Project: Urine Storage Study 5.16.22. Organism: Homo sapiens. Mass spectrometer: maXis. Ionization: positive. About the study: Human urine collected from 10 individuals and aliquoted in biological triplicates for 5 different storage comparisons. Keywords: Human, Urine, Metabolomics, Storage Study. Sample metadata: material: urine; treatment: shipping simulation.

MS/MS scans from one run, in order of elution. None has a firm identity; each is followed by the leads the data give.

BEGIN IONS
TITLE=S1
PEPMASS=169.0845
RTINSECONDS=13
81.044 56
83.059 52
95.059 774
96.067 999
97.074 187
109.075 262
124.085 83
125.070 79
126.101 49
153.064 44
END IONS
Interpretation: Fragments with one fitting formula: 125.070 C6H9N2O+, 124.085 C6H10N3+, 109.075 C6H9N2+, 95.059 C5H7N2+. No formula scored well. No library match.

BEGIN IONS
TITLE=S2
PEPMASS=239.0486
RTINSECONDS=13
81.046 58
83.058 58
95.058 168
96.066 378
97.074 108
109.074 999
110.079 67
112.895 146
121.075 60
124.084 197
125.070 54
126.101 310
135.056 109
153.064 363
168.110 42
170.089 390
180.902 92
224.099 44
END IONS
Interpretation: Fragments with one fitting formula: 125.070 C6H9N2O+, 109.074 C6H9N2+, 97.074 C5H9N2+. No formula scored well. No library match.

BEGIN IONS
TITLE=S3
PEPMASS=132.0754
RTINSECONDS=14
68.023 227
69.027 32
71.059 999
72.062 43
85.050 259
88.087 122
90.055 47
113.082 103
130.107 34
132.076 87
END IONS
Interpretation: Fragments with one fitting formula: 88.087 C3H10N3+, 71.059 C3H7N2+. No formula scored well. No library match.
